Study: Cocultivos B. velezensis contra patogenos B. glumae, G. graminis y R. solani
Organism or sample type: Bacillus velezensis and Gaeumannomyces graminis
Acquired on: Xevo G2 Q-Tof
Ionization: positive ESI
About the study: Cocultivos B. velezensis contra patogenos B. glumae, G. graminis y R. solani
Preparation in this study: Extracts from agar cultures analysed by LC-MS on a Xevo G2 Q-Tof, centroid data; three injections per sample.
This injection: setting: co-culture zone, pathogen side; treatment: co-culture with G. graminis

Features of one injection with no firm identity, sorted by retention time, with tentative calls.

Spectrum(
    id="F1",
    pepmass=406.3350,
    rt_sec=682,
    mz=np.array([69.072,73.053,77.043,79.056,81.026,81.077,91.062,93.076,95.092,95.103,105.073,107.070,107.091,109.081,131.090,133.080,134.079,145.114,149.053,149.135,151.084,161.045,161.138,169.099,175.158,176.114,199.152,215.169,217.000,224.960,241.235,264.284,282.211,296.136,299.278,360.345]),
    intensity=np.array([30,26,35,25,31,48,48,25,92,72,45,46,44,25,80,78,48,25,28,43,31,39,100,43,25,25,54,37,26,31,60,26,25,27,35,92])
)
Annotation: Ion formula probably C25H44NO3+. Much of the strong signal is not assigned to this ion.

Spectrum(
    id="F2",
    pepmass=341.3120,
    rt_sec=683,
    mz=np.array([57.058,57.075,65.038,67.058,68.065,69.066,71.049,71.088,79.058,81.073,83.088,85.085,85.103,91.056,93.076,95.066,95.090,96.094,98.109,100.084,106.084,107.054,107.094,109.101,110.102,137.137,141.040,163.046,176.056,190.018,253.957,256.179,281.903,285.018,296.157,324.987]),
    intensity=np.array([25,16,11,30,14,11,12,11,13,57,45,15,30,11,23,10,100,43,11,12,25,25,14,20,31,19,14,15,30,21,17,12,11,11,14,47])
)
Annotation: By mass alone: 109.101 C8H13+.

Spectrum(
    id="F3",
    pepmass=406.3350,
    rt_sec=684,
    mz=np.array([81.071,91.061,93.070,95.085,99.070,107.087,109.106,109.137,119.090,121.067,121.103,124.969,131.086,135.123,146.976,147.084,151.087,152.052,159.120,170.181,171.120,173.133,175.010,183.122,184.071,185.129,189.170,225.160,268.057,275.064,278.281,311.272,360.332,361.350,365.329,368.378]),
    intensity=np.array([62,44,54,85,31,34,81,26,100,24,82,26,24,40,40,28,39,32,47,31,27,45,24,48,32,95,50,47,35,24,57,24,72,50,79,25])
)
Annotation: By mass alone: 173.133 C13H17+, 131.086 C10H11+, 107.087 C8H11+, 95.085 C7H11+, 81.071 C6H9+.

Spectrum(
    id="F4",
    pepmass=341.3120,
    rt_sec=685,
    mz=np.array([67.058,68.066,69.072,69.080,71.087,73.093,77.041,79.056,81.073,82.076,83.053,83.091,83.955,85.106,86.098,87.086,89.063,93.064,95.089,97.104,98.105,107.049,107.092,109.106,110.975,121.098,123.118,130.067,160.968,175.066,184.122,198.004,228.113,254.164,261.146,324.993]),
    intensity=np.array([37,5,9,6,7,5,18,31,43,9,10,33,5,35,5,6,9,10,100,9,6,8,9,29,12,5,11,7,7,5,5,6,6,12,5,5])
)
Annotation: By mass alone: 130.067 C9H8N+, 123.118 C9H15+, 121.098 C4H13N2O2+, 86.098 C5H12N+.

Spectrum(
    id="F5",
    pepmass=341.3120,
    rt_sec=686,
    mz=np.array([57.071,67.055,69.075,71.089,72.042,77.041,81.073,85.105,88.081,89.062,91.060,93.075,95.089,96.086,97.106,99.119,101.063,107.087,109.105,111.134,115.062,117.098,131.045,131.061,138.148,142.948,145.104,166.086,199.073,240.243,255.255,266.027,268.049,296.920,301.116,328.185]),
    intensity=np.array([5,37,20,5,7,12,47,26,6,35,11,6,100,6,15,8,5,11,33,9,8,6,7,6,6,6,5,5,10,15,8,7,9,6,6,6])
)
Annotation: By mass alone: 131.061 C8H7N2+, 107.087 C8H11+, 67.055 C5H7+, 57.071 C4H9+.

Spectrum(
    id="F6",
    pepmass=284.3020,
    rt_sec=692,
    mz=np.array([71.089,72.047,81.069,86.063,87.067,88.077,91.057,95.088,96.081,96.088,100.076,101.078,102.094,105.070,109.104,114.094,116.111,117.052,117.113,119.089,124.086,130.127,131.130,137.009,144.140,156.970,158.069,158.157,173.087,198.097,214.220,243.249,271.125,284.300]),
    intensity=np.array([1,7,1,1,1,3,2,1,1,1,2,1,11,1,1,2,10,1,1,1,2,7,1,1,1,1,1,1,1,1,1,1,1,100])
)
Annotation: No annotation.

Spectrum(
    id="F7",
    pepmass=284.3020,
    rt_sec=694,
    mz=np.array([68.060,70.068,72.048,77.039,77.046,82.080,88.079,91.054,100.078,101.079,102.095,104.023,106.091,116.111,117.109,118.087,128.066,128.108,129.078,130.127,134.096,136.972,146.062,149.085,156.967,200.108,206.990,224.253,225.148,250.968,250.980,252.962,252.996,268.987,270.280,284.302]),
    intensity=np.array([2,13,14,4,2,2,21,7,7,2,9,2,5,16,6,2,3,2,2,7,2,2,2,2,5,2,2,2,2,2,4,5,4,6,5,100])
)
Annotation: By mass alone: 77.039 C6H5+.

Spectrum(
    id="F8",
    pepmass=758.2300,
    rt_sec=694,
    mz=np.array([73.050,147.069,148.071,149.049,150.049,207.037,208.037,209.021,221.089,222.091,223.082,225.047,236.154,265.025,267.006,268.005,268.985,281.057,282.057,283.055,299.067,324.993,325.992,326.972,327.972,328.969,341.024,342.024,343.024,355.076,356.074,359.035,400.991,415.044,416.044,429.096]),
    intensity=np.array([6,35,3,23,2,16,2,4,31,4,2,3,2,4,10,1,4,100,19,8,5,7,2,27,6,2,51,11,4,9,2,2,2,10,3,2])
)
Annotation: Reads as siloxane background ion. This scan alone may not settle the call.

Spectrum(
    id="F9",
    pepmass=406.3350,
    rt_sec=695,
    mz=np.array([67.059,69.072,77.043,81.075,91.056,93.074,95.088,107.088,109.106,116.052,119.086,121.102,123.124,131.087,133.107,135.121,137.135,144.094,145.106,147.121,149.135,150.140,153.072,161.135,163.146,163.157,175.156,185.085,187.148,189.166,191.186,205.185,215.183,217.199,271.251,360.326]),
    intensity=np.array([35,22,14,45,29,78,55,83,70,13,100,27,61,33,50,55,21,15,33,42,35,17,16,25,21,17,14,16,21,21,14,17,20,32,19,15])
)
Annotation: The ion is C25H44NO3+. Much of the strong signal is not assigned to this ion.

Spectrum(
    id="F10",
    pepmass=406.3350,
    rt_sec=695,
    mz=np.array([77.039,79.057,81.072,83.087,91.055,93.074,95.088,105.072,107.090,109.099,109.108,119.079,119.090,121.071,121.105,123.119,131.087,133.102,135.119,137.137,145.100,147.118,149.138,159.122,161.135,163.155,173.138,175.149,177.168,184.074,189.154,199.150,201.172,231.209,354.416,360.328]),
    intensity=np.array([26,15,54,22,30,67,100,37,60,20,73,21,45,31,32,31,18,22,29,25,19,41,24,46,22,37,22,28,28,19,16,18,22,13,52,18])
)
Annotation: The ion is C25H44NO3+. Much of the strong signal is not assigned to this ion.

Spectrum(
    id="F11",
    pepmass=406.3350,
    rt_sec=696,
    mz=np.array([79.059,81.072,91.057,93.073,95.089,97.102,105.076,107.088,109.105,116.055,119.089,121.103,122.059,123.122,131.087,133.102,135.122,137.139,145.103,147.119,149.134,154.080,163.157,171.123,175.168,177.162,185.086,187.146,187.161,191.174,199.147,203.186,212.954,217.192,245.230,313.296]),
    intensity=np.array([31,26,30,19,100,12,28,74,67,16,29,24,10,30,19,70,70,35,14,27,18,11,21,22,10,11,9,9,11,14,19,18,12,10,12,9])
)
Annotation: The ion is C25H44NO3+. Much of the strong signal is not assigned to this ion.

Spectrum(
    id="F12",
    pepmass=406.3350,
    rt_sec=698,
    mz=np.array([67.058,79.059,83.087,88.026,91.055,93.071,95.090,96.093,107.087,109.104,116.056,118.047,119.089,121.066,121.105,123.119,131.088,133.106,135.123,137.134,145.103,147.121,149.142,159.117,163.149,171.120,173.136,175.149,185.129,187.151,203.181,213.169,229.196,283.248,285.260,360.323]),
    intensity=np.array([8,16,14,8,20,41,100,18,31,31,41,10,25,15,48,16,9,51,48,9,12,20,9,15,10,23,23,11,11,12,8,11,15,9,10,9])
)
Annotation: The ion is C25H44NO3+. This scan alone may not settle the call. Much of the strong signal is not assigned to this ion.

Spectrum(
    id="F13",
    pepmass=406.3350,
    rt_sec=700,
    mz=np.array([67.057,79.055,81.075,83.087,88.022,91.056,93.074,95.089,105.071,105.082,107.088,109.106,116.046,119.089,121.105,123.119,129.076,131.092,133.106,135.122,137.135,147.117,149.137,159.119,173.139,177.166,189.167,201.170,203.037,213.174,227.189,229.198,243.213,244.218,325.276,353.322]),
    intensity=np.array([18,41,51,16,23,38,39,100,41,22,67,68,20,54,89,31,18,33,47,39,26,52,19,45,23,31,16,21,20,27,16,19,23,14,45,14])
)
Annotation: The ion is C25H44NO3+. Much of the strong signal is not assigned to this ion.

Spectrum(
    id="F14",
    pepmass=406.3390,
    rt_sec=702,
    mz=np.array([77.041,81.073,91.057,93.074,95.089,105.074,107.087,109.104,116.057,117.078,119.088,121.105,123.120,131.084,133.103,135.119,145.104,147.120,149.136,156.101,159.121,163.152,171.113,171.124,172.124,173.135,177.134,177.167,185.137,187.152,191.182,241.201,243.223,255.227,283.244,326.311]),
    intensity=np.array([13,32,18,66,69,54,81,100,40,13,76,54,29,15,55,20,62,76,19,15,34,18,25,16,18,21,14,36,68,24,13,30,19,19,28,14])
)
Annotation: By mass alone: 133.103 C10H13+.

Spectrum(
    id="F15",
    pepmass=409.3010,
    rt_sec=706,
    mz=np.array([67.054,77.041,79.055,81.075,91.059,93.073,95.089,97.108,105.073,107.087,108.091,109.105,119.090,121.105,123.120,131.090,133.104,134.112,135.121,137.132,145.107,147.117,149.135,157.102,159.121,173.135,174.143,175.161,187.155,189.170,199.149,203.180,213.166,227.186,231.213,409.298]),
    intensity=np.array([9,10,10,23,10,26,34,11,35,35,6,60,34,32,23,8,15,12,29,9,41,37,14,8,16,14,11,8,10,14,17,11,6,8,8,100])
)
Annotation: By mass alone: 157.102 C12H13+, 147.117 C11H15+, 79.055 C6H7+.

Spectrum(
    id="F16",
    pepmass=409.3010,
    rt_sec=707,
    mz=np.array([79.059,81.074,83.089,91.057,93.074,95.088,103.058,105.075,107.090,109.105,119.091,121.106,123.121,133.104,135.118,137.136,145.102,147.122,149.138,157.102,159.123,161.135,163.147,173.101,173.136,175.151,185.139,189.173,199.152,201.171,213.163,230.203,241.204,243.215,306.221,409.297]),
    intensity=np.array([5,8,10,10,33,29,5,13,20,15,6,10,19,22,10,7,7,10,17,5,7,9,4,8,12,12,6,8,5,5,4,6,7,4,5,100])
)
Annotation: By mass alone: 157.102 C12H13+, 145.102 C11H13+, 135.118 C10H15+.
